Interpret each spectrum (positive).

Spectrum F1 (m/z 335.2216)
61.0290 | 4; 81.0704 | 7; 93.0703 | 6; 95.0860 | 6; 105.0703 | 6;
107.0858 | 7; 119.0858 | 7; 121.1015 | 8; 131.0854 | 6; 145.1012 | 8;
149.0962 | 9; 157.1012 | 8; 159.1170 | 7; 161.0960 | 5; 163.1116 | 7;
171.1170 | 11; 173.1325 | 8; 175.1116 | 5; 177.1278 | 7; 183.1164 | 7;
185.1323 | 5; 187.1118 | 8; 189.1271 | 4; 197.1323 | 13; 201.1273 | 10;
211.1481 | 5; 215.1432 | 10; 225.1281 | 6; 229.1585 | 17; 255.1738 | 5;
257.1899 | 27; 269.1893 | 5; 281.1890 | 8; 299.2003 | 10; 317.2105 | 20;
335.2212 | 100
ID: By mass alone: 173.1325 C13H17+, 171.1170 C13H15+, 163.1116 C11H15O+, 161.0960 C11H13O+, 159.1170 C12H15+, 157.1012 C12H13+, 149.0962 C10H13O+, 145.1012 C11H13+, 131.0854 C10H11+, 119.0858 C9H11+, 107.0858 C8H11+, 105.0703 C8H9+, 95.0860 C7H11+, 93.0703 C7H9+, 81.0704 C6H9+, 61.0290 C2H5O2+. Formula: undetermined. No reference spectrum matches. Elutes at 194 s.

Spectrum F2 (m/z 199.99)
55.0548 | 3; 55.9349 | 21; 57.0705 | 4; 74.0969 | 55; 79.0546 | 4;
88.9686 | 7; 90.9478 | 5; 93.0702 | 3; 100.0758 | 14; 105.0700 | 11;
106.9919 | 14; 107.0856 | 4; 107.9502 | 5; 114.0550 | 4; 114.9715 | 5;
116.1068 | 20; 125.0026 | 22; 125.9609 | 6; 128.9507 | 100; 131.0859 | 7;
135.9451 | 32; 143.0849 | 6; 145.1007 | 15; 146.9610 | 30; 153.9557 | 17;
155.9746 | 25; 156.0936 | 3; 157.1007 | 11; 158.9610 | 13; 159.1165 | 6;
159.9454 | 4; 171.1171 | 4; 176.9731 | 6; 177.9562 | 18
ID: Probably not a sample metabolite as such: iron adduct ion, FeC4H13O3Cl+. Elutes at 190 s.

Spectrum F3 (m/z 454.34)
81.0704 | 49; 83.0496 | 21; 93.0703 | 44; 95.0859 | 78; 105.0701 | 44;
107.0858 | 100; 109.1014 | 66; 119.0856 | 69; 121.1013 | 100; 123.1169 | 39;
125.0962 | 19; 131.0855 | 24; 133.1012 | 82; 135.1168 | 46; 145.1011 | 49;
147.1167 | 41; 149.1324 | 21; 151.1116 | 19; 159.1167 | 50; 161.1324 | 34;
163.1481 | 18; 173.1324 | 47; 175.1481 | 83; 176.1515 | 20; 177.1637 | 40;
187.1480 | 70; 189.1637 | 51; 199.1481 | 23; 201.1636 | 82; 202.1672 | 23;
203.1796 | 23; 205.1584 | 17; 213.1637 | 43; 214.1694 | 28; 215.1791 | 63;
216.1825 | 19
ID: Ion formula C30H45O3+; adduct and structure open. What was isolated is the M+1 isotope of that ion. Elutes at 193 s.

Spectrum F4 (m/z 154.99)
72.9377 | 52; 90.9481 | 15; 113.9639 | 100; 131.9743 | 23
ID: Reads as inorganic or metal-containing ion. Elutes at 195 s.

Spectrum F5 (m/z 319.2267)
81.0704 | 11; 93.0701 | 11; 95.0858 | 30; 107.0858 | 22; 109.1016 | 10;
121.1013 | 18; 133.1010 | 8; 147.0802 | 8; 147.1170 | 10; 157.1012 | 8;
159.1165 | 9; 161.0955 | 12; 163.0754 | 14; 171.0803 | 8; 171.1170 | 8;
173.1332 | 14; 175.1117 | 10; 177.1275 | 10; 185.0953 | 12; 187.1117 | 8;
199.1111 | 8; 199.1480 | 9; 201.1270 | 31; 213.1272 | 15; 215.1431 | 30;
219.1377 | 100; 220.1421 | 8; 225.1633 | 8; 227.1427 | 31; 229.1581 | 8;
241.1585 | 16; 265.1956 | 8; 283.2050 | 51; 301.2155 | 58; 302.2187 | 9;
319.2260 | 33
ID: By mass alone: 173.1332 C13H17+, 171.1170 C13H15+, 157.1012 C12H13+, 147.1170 C11H15+, 147.0802 C10H11O+, 133.1010 C10H13+, 109.1016 C8H13+, 107.0858 C8H11+, 95.0858 C7H11+, 93.0701 C7H9+, 81.0704 C6H9+. Formula: undetermined. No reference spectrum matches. Elutes at 195 s.

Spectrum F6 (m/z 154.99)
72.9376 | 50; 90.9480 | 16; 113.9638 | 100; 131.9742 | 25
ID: Reads as inorganic or metal-containing ion. Elutes at 191 s.

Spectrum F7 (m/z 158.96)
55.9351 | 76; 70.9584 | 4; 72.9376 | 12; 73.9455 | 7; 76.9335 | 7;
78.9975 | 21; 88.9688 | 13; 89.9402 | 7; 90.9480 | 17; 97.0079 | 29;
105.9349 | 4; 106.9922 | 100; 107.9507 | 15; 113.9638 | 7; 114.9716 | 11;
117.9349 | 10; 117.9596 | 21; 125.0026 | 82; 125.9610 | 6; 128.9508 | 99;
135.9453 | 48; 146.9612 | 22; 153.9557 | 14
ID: Reads as inorganic or metal-containing ion. Elutes at 192 s.

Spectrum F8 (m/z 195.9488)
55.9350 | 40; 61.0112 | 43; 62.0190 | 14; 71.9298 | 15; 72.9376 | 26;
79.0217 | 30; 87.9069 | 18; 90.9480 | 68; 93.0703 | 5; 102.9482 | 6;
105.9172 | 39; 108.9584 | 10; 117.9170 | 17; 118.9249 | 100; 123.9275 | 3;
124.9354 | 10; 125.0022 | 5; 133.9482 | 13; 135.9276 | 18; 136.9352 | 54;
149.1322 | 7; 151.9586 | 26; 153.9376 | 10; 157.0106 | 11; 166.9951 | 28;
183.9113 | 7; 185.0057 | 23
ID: Reads as inorganic or metal-containing ion. Elutes at 190 s.

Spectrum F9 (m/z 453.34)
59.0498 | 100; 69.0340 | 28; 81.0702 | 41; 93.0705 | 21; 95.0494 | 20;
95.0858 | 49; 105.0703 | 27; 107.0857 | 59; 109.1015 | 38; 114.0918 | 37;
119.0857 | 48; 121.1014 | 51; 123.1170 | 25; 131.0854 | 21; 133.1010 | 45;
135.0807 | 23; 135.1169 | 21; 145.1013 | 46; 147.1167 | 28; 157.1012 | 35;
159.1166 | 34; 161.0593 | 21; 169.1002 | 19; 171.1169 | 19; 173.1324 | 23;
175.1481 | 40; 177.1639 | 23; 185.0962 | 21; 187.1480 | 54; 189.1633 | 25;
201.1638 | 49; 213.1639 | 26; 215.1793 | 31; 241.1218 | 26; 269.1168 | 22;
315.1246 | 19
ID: By mass alone: 173.1324 C13H17+, 171.1169 C13H15+, 159.1166 C12H15+, 157.1012 C12H13+, 147.1167 C11H15+, 145.1013 C11H13+, 135.1169 C10H15+, 135.0807 C9H11O+, 133.1010 C10H13+, 131.0854 C10H11+, 123.1170 C9H15+, 119.0857 C9H11+, 114.0918 C6H12NO+, 109.1015 C8H13+, 107.0857 C8H11+, 105.0703 C8H9+, 95.0858 C7H11+, 95.0494 C6H7O+, 93.0705 C7H9+, 81.0702 C6H9+, 69.0340 C4H5O+. Formula: undetermined. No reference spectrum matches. Elutes at 196 s.

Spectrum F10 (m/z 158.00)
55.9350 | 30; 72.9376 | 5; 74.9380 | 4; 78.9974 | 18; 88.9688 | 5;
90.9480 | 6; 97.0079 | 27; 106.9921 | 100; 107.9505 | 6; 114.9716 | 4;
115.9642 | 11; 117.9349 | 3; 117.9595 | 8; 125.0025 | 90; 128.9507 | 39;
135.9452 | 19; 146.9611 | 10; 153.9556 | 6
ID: Reads as inorganic or metal-containing ion. Elutes at 190 s.

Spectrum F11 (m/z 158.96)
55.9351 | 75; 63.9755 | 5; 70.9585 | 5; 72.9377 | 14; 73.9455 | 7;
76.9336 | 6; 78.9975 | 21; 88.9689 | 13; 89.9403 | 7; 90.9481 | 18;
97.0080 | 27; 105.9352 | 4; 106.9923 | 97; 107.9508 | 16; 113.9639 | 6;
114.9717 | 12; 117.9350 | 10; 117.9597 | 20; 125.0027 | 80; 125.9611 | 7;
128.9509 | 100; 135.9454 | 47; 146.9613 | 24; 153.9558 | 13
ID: Reads as inorganic or metal-containing ion. Elutes at 196 s.

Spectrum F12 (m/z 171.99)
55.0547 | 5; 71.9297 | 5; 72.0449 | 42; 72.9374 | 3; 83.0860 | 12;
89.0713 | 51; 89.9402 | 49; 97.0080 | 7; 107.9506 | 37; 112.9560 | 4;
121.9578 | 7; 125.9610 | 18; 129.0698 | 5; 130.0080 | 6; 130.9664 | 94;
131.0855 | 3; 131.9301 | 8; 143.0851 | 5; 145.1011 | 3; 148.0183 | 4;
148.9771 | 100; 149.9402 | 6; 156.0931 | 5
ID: Reads as inorganic or metal-containing ion. Elutes at 197 s.

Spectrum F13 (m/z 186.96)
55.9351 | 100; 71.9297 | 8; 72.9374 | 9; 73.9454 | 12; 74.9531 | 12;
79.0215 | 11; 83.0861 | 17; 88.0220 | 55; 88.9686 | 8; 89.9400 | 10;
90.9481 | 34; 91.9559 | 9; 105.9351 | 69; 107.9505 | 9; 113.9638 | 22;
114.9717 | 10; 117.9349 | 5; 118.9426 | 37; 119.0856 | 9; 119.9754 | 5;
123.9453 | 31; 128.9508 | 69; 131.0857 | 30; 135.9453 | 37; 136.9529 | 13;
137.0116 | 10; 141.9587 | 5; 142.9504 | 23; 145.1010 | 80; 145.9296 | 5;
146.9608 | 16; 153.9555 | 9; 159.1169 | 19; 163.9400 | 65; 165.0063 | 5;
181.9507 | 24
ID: Reads as inorganic or metal-containing ion. Elutes at 192 s.

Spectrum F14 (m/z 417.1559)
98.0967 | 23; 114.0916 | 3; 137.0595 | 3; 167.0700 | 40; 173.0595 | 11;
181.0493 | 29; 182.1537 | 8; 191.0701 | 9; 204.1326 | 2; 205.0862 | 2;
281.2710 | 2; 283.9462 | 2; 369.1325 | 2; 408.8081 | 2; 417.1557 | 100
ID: By mass alone: 114.0916 C6H12NO+, 98.0967 C6H12N+. Formula: undetermined. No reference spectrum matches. Elutes at 191 s.

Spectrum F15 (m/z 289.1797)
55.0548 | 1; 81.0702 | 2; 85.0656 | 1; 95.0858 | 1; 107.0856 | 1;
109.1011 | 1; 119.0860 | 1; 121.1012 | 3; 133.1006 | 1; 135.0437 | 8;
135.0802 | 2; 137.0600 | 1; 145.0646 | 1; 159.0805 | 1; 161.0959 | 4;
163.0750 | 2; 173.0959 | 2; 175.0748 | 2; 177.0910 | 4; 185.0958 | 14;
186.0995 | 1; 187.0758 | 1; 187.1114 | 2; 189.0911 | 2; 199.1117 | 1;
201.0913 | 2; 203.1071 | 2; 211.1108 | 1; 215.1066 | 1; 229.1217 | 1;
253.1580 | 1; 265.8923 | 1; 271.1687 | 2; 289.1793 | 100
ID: By mass alone: 161.0959 C11H13O+, 145.0646 C10H9O+, 137.0600 C8H9O2+, 135.0802 C9H11O+, 109.1011 C8H13+, 95.0858 C7H11+, 81.0702 C6H9+. Formula: undetermined. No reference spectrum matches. Elutes at 192 s.

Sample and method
Sample origin: Euphorbiaceae
Acquired on: Q-Exactive Plus
Study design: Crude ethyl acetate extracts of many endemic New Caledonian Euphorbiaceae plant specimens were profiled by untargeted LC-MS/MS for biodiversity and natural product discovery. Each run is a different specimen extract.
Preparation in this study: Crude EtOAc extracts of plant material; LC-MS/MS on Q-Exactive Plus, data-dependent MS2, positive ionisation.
Sample: setting: New Caledonia; extract: ethyl acetate; method: Q-Exactive Plus, ddMS2, positive mode; material: plant crude extract
Study: New Caledonian Euphorbiaceae part2
